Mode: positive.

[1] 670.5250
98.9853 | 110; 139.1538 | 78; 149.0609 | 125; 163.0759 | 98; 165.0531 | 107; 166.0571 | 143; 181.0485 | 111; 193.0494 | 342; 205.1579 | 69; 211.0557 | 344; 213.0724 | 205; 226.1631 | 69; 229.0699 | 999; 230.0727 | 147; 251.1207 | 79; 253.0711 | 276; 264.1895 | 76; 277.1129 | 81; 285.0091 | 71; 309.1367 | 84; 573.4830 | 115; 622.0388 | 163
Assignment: Likely formula C38H68O8 ([M+NH4]+, ion C38H72NO8+). This scan alone may not settle the call. (p = 0.73). Elutes at 9.3 min.
Possible structures for C38H68O8 [M+NH4]+ (probability): 0.15 CCCCCCCCCCCCC(O)C1CCC(C(O)CCCC2OC(C)(C)OC2CCCCCC(O)CC2=CC(C)OC2=O)O1 | 0.09 CCCCCCCCCCCCC(O)C1CCC(C(O)CCC2CC(CCCCCC(O)CC3=CC(C)OC3=O)OC(C)(C)O2)O1 | 0.07 CCCCCCCCCCCCC1OC(C)(C)OC1CCC(O)C1CCC(CC(O)CCCCCC(O)CC2=CC(C)OC2=O)O1 | 0.04 CCCCCCCCCCCCC(O)C1CCC(C(O)CCC(O)C2CCC(CCCCCCC(O)CC3=CC(C)OC3=O)O2)O1 | 0.65 other
Peak formulas, by exact mass: m/z 253.0711 C12H13O6+ | m/z 229.0699 C10H13O6+ | m/z 205.1579 C14H21O+ | m/z 193.0494 C10H9O4+ | m/z 181.0485 C9H9O4+ | m/z 163.0759 C10H11O2+

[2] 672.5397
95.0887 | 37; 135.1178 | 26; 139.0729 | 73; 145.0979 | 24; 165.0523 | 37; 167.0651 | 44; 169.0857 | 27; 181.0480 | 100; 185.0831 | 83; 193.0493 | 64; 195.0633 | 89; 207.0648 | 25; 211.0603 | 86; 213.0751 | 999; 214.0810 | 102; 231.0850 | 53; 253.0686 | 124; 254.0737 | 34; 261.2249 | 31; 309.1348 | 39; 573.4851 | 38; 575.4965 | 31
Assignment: Tentative composition C38H74NO8+. (p = 0.72). Elutes at 9.3 min.
Peak formulas, by exact mass: m/z 231.0850 C10H15O6+ | m/z 213.0751 C10H13O5+ | m/z 211.0603 C10H11O5+ | m/z 193.0493 C10H9O4+

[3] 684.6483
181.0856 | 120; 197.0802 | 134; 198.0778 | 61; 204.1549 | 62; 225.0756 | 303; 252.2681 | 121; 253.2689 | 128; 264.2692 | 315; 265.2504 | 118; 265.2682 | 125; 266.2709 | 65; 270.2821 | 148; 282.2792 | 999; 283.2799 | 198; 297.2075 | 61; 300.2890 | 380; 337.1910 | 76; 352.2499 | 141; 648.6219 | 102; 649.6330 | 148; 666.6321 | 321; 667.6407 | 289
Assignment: Likely formula C42H85NO5 ([M+H]+, ion C42H86NO5+). Likely class: Sphingolipids. (p = 0.85). Elutes at 9.4 min.
Peak formulas, by exact mass: m/z 300.2890 C18H38NO2+ | m/z 282.2792 C18H36NO+ | m/z 264.2692 C18H34N+ | m/z 252.2681 C17H34N+ | m/z 181.0856 C10H13O3+

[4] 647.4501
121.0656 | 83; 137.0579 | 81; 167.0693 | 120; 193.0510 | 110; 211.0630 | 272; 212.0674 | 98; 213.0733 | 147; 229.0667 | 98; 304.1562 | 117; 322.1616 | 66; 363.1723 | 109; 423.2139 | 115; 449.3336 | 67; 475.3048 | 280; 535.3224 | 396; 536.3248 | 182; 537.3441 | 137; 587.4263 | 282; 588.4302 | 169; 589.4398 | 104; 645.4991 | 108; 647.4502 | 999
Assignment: Composition C36H64NaO8+; not identified further. This scan alone may not settle the call. Elutes at 9.4 min.

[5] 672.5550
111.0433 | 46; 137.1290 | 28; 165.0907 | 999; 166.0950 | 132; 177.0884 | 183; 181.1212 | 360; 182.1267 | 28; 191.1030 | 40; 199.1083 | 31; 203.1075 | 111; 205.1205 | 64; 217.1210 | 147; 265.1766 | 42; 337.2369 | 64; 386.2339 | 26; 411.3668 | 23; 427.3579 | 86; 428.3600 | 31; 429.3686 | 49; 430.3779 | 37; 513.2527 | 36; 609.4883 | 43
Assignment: Tentative composition C42H74NO5+. This scan alone may not settle the call. (p = 0.79). Elutes at 9.5 min.
Peak formulas, by exact mass: m/z 609.4883 C40H65O4+ loss of C2H9NO | m/z 427.3579 C29H47O2+ | m/z 337.2369 C20H33O4+ | m/z 217.1210 C14H17O2+ | m/z 203.1075 C13H15O2+ | m/z 181.1212 C11H17O2+ | m/z 165.0907 C10H13O2+ | m/z 111.0433 C6H7O2+

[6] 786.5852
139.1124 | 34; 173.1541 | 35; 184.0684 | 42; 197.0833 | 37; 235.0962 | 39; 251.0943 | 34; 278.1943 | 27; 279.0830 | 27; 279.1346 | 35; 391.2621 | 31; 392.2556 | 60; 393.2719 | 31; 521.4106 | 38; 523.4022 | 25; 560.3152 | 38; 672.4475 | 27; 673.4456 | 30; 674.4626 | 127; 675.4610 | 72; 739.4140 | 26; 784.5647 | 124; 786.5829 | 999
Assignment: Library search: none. Formula: undetermined. Fragments with one fitting formula: 173.1541 C10H21O2+, 139.1124 C9H15O+. Elutes at 9.9 min.

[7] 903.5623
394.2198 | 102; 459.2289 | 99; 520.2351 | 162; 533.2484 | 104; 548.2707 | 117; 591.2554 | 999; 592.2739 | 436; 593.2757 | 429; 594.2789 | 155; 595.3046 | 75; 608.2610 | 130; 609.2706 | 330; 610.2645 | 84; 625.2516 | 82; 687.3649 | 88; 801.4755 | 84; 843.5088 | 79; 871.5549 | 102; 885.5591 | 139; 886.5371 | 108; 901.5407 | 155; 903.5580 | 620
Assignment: Tentative composition C55H75N4O7+. Elutes at 9.9 min.

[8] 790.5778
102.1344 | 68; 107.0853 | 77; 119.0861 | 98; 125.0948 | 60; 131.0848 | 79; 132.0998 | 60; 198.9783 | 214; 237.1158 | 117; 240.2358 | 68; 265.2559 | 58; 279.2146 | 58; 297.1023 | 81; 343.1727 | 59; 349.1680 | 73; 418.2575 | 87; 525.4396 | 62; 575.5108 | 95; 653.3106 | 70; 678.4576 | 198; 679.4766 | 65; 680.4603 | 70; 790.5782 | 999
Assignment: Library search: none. Formula: undetermined. Fragments with one fitting formula: 131.0848 C10H11+, 119.0861 C9H11+, 107.0853 C8H11+. Elutes at 10.0 min.

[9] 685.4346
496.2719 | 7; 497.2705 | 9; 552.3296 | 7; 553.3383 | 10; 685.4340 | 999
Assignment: Tentative composition C42H63NaO4P+. This ion alone may not settle the call. Elutes at 10.2 min.

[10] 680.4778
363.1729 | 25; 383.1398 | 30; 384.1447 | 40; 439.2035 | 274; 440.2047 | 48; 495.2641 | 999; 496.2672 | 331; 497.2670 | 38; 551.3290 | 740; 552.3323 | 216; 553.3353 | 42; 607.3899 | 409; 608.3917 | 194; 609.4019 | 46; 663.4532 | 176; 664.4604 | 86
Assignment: Likely Tris(2,4-di-tert-butylphenyl)phosphate, CC(C)(C)c1ccc(OP(=O)(Oc2ccc(C(C)(C)C)cc2C(C)(C)C)Oc2ccc(C(C)(C)C)cc2C(C)(C)C)c(C(C)(C)C)c1 (C42H63O4P, [M+NH4]+). Likely class: Organic phosphoric acids and derivatives. (p = 0.80). Elutes at 10.3 min.
Possible structures for C42H63O4P [M+NH4]+ (probability): 0.80 Tris(2,4-di-tert-butylphenyl)phosphate, CC(C)(C)c1ccc(OP(=O)(Oc2ccc(C(C)(C)C)cc2C(C)(C)C)Oc2ccc(C(C)(C)C)cc2C(C)(C)C)c(C(C)(C)C)c1 | 0.20 other
Peak formulas, by exact mass: m/z 663.4532 C42H64O4P+ loss of NH3 | m/z 607.3899 C38H56O4P+ loss of C4H11N | m/z 551.3290 C34H48O4P+ | m/z 495.2641 C30H40O4P+ | m/z 439.2035 C26H32O4P+

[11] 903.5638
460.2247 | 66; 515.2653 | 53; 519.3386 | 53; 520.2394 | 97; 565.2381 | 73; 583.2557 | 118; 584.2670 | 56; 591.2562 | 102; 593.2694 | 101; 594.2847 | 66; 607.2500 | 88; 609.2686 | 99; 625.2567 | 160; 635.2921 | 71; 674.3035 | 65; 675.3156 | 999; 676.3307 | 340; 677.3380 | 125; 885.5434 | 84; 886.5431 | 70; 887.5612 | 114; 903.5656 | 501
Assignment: Tentative composition C55H75N4O7+. This scan alone may not settle the call. (p = 0.80). Elutes at 10.3 min.
Peak formulas, by exact mass: m/z 903.5656 precursor | m/z 675.3156 C40H43N4O6+ | m/z 609.2686 C35H37N4O6+ | m/z 594.2847 C37H40NO6+ | m/z 583.2557 C33H35N4O6+ | m/z 519.3386 C36H43N2O+ | m/z 515.2653 C30H35N4O4+

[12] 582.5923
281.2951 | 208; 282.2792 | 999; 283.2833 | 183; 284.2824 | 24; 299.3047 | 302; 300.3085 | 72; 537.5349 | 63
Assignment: [M+NH4]+ of C36H72N2O2; probably N-[2-(hexadecanoylamino)ethyl]octadecanamide, CCCCCCCCCCCCCCCCCC(=O)NCCNC(=O)CCCCCCCCCCCCCCC or a near isomer. (p = 0.71). Elutes at 10.4 min.
Possible structures for C36H72N2O2 [M+NH4]+ (probability): 0.71 N-[2-(hexadecanoylamino)ethyl]octadecanamide, CCCCCCCCCCCCCCCCCC(=O)NCCNC(=O)CCCCCCCCCCCCCCC | 0.29 other
Peak formulas, by exact mass: m/z 537.5349 C34H69N2O2+ loss of C2H7N | m/z 299.3047 C18H39N2O+ | m/z 282.2792 C18H36NO+ | m/z 281.2951 C18H37N2+

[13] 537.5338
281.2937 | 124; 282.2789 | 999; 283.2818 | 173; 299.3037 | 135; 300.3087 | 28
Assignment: Tentatively N-[2-(hexadecanoylamino)ethyl]hexadecanamide, CCCCCCCCCCCCCCCC(=O)NCCNC(=O)CCCCCCCCCCCCCCC or a related isomer (C34H68N2O2, [M+H]+). Likely class: Fatty Acyls. (p = 0.68). Elutes at 10.4 min.
Possible structures for C34H68N2O2 [M+H]+ (probability): 0.68 N-[2-(hexadecanoylamino)ethyl]hexadecanamide, CCCCCCCCCCCCCCCC(=O)NCCNC(=O)CCCCCCCCCCCCCCC | 0.32 other
Peak formulas, by exact mass: m/z 282.2789 C18H36NO+ | m/z 281.2937 C18H37N2+

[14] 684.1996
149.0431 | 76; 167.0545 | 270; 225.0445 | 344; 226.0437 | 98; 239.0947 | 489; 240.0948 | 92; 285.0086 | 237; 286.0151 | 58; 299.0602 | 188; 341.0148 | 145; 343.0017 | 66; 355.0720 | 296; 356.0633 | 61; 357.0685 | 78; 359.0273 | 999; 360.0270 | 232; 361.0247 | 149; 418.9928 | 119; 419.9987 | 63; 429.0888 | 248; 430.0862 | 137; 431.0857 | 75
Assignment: Reads as siloxane background ion. (p = 0.95). Elutes at 10.7 min.

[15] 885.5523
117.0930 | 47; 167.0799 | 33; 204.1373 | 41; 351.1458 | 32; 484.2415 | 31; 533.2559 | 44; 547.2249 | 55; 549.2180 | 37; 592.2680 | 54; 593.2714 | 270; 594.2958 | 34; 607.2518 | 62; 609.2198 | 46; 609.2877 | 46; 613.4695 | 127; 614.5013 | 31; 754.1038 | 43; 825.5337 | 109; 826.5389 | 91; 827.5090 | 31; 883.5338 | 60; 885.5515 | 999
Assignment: Tentative composition C55H73N4O6+. Elutes at 10.8 min.

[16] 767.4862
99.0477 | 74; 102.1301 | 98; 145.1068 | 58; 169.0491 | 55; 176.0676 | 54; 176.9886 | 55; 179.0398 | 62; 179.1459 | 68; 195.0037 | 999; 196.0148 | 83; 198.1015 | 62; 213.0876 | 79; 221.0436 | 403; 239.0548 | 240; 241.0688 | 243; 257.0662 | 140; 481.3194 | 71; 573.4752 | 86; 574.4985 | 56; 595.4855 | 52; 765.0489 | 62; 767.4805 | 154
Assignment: Tentative composition C40H73NaO10P+. Elutes at 11.0 min.
Peak formulas, by exact mass: m/z 767.4805 precursor | m/z 595.4855 C36H68O4P+ | m/z 257.0662 C11H13O7+ | m/z 241.0688 C9H14NaO6+ | m/z 239.0548 C11H11O6+ | m/z 221.0436 C11H9O5+ | m/z 195.0037 C3H9NaO6P+ | m/z 169.0491 C8H9O4+

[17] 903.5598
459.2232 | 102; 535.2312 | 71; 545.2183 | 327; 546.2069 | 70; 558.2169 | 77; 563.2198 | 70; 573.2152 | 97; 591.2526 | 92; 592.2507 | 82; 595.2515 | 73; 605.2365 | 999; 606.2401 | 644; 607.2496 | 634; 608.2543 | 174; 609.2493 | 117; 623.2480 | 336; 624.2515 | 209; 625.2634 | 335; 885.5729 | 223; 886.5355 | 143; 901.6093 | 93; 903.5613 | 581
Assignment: Likely formula C55H74N4O7 ([M+H]+, ion C55H75N4O7+). Likely class: Tetrapyrroles and derivatives. This scan alone may not settle the call. (p = 0.77). Elutes at 11.1 min.
Possible structures for C55H74N4O7 [M+H]+ (probability): 0.13 C=Cc1c(C)c2cc3nc(c4c5nc(cc6[nH]c(cc1[nH]2)c(C)c6CC)C(C)=C5C(=O)OC4(O)C(=O)OC)C(CCC(=O)OCC=C(C)CCCC(C)CCCC(C)CCCC(C)C)C3C | 0.87 other
Peak formulas, by exact mass: m/z 903.5613 precursor | m/z 886.5355 C55H72N3O7+ loss of NH3 | m/z 625.2634 C35H37N4O7+ | m/z 623.2480 C35H35N4O7+ | m/z 609.2493 C35H35N3O7+• | m/z 605.2365 C35H33N4O6+ | m/z 595.2515 C34H35N4O6+ | m/z 563.2198 C34H31N2O6+ | m/z 545.2183 C33H29N4O4+ | m/z 459.2232 C23H31N4O6+

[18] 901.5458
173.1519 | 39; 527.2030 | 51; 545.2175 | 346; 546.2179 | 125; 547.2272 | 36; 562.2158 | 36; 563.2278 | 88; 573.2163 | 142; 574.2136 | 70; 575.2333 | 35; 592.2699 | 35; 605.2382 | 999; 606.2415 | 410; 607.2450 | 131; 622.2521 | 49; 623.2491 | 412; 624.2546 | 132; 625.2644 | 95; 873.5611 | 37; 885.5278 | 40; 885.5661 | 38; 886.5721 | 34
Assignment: Tentatively C=Cc1c(C)c2cc3nc(c4c5[nH]c(cc6nc(cc1[nH]2)C(C=O)=C6CC)c(C)c5C(=O)C4(O)C(=O)OC)C(CCC(=O)OCC=C(C)CCCC(C)CCCC(C)CCCC(C)C)C3C or a related isomer (C55H72N4O7, [M+H]+). Likely class: Tetrapyrroles and derivatives. (p = 0.50). Elutes at 11.1 min.
Possible structures for C55H72N4O7 [M+H]+ (probability): 0.50 C=Cc1c(C)c2cc3nc(c4c5[nH]c(cc6nc(cc1[nH]2)C(C=O)=C6CC)c(C)c5C(=O)C4(O)C(=O)OC)C(CCC(=O)OCC=C(C)CCCC(C)CCCC(C)CCCC(C)C)C3C | 0.50 other
Peak formulas, by exact mass: m/z 625.2644 C35H37N4O7+ | m/z 623.2491 C35H35N4O7+ | m/z 622.2521 C36H36N3O7+ | m/z 605.2382 C35H33N4O6+ | m/z 573.2163 C36H31NO6+• | m/z 563.2278 C33H31N4O5+ | m/z 545.2175 C33H29N4O4+

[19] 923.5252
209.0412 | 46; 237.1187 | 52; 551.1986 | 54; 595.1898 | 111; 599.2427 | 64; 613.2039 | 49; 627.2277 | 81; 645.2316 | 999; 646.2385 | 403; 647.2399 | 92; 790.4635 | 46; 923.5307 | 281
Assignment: Likely formula C55H72N4O7 ([M+Na]+, ion C55H72N4NaO7+). This scan alone may not settle the call. (p = 0.70). Elutes at 11.3 min.
Peak formulas, by exact mass: m/z 923.5307 precursor | m/z 613.2039 C34H30N4NaO6+ | m/z 237.1187 C7H17N4O5+

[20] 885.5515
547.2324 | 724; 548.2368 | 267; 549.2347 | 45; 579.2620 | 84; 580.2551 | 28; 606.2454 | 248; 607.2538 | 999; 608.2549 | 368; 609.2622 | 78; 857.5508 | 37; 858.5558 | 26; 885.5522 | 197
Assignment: Likely formula C55H72N4O6 ([M+H]+, ion C55H73N4O6+). Likely class: Tetrapyrroles and derivatives. (p = 0.90). Elutes at 11.4 min.
Possible structures for C55H72N4O6 [M+H]+ (probability): 0.30 C=CC1=C(C)C2=NC1=CC1=NC(=C(CC)C1=CO)C=c1[nH]c3c(c1C)C(=O)C(C(=O)OC)C=3C1=NC(=C2)C(C)C1CCC(=O)OCC=C(C)CCCC(C)CCCC(C)CCCC(C)C | 0.07 C=CC1=C(C)C2=NC1=CC1=NC(=CC3=NC4=C(C5=NC(=C2)C(C)C5CCC(=O)OCC=C(C)CCCC(C)CCCC(C)CCCC(C)C)C(O)(C(=O)OC)C(=O)C4=C3C)C(CC)=C1C | 0.04 C=CC1=C2C=C3N=C(C=c4[nH]c5c(c4C)C(=O)C(C(=O)OC)C=5C4=NC(=CC(=N2)C1=CO)C(C)C4CCC(=O)OCC=C(C)CCCC(C)CCCC(C)CCCC(C)C)C(CC)=C3C | 0.59 other
Peak formulas, by exact mass: m/z 885.5522 precursor | m/z 607.2538 C35H35N4O6+ | m/z 606.2454 C35H34N4O6+• | m/z 579.2620 C34H35N4O5+ | m/z 547.2324 C33H31N4O4+

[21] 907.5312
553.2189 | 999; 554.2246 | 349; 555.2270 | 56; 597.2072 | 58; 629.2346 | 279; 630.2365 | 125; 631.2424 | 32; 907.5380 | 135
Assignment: Tentative composition C55H72N4NaO6+. (p = 0.51). Elutes at 11.4 min.
Possible structures for C55H72N4O6 [M+Na]+ (probability): 0.13 Pheophytin-b, C=Cc1c(C)c2cc3nc(c4c5[nH]c(cc6nc(cc1[nH]2)C(C=O)=C6CC)c(C)c5C(=O)C4C(=O)OC)C(CCC(=O)OCC=C(C)CCCC(C)CCCC(C)CCCC(C)C)C3C | 0.87 other
Peak formulas, by exact mass: m/z 907.5380 precursor | m/z 629.2346 C35H34N4NaO6+ | m/z 597.2072 C34H30N4NaO5+ | m/z 553.2189 C33H30N4NaO3+

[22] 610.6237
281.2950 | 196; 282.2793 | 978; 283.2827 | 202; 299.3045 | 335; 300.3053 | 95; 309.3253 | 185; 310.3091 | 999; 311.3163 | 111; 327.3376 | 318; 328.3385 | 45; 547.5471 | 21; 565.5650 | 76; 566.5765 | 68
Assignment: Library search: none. Ranked ion formulas (unconfirmed): C38H80N3O2+, score 0.47. Elutes at 11.4 min.

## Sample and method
Sample origin: Atta texana
Mass spectrometer: maXis
Extract: dichloromethane-methanol (2:1)
Method: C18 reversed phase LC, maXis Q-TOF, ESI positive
Material: fungus garden
Setting: fungus garden layer A
Study: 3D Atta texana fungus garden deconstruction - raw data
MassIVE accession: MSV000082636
